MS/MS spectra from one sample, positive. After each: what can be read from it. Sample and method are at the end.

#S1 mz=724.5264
44.050 133 C2H6N+
67.057 22
81.071 23
85.065 35
91.053 37
93.070 26
97.103 21
119.086 23
129.053 26
131.085 34
187.147 24
203.175 32
266.282 30
267.209 23
269.224 25
279.266 48
287.233 23
361.273 999 C23H37O3+
362.277 106
364.261 484 C18H39NO4P+
583.510 193 C39H67O3+ (loss of C2H8NO4P)
724.529 121 C41H75NO7P+ precursor
Result: A weak lead: PE O-36:5, C41H74NO7P, [M+H]+.

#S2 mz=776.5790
86.097 17
104.106 10
184.073 999 C5H15NO4P+
185.076 23
776.578 696 C42H83NO9P+ precursor
Result: Probably PC 34:1;O, C42H82NO9P, as [M+H]+.

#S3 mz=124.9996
45.034 456 C2H5O+ (loss of HPO3)
80.974 534 H2O3P+ (loss of C2H4O)
98.983 999 H4O4P+ (loss of C2H2)
99.021 22
125.001 32 C2H6O4P+ precursor
Result: Likely formula C2H5O4P ([M+H]+, ion C2H6O4P+).
Possible structures (probability): O=P1(O)OCCO1 as [M+H]+: 0.39; 2-Hydroxyethyl phosphate, O=P(O)(O)OCCO as [M+H-H2O]+: 0.08; other: 0.53

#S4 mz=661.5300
57.070 11
81.070 11
83.085 13
142.026 18
264.269 146 C18H34N+
265.270 17
280.263 31
502.498 274 C34H64NO+ (loss of C2H10NO5P)
503.501 46
520.508 999 C34H66NO2+ (loss of C2H8NO4P)
521.512 127
600.474 57 C34H67NO5P+ (loss of C2H7NO)
643.516 80 C36H72N2O5P+ (loss of H2O)
644.516 16
Result: Probably PE-Cer 34:1;O2, C36H73N2O6P, as [M+H]+.

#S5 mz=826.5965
86.097 17
184.073 834 C5H15NO4P+
185.076 12
808.586 999 C46H83NO8P+ (loss of H2O)
809.587 120
826.594 84 C46H85NO9P+ precursor
Result: Likely formula C46H84NO9P ([M+H]+, ion C46H85NO9P+).

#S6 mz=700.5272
44.049 86 C2H6N+
67.054 44 C5H7+
69.070 26
81.069 22
85.100 22
93.070 21
95.084 71
109.101 23
123.115 24
135.113 25
189.164 37
193.155 44
279.267 54 C19H35O+
285.211 21
311.256 21
337.273 999 C21H37O3+
338.275 77
364.261 425 C18H39NO4P+
438.299 24
460.283 26
559.507 179 C37H67O3+ (loss of C2H8NO4P)
700.523 45 C39H75NO7P+ precursor
Result: A weak lead: PE O-34:3, C39H74NO7P, [M+H]+.

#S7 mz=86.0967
42.034 152 C2H4N+ (loss of C3H8)
43.042 666
56.049 486 C3H6N+ (loss of C2H6)
71.071 307
86.097 999 C5H12N+ precursor
Result: Likely formula C5H11N ([M+H]+, ion C5H12N+).
Possible structures for C5H11N [M+H]+ (probability): diethyl(methanidylidene)azanium, [CH-]=[N+](CC)CC: 0.12; N,N-dimethylprop-1-en-2-amine, C=C(C)N(C)C: 0.06; methanidyl-methyl-prop-2-enylazanium, C=CC[NH+]([CH2-])C: 0.05; other: 0.77

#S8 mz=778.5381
86.097 106 C5H12N+
87.100 15
95.087 16
104.107 19
125.000 16
146.981 42
184.074 637 C5H15NO4P+
185.078 114
186.078 129
329.266 24
362.244 23
476.312 12
497.332 12
573.483 37
574.492 14
595.466 170
596.473 24
605.154 12
637.557 40 C43H73O3+ (loss of CH4NO5P)
719.461 280 C41H68O8P+ (loss of C3H9N)
720.462 35
778.535 999 C44H77NO8P+ precursor
Result: Probably PC 36:6, C44H76NO8P, as [M+H]+.

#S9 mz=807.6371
56.050 13
104.105 14
184.073 999 C5H15NO4P+
387.278 20
807.637 188 C47H88N2O6P+ precursor
Result: Likely formula C47H87N2O6P ([M+H]+, ion C47H88N2O6P+). Likely class: Sphingolipids.

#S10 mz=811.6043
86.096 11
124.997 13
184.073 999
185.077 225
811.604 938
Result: [M+H]+ of PC 38:4, C46H84NO8P. What was isolated is the M+1 isotope of that ion.

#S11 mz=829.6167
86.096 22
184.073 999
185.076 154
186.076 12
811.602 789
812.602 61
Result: A weak lead: PC 38:3;O, C46H86NO9P, [M+H]+. What was isolated is the M+1 isotope of that ion.

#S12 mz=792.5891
184.074 999 C5H15NO4P+
185.078 12
527.325 12
651.527 20
792.589 550 C46H83NO7P+ precursor
Result: Likely formula C46H82NO7P ([M+H]+, ion C46H83NO7P+).

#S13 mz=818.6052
86.096 20
124.998 21
184.073 999 C5H15NO4P+
185.077 28
818.604 737 C48H85NO7P+ precursor
Result: Likely formula C48H84NO7P ([M+H]+, ion C48H85NO7P+). Likely class: Glycerophospholipids.

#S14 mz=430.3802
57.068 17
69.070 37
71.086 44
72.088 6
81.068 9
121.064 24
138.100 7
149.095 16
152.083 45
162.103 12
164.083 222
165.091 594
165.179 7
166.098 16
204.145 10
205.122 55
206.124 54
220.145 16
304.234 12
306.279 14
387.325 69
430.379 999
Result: By mass alone: 71.086 C5H11+, 69.070 C5H9+. No confident formula. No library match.

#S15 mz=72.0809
42.034 999 C2H4N+ (loss of C2H6)
70.068 358
70.089 46
72.081 590 C4H10N+ precursor
Result: Likely formula C4H9N ([M+H]+, ion C4H10N+).

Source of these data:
Organism or sample type: Homo sapiens
Mass spectrometer: 6545 Q-TOF LC/MS
Dose: 10 uL injection
Dataset: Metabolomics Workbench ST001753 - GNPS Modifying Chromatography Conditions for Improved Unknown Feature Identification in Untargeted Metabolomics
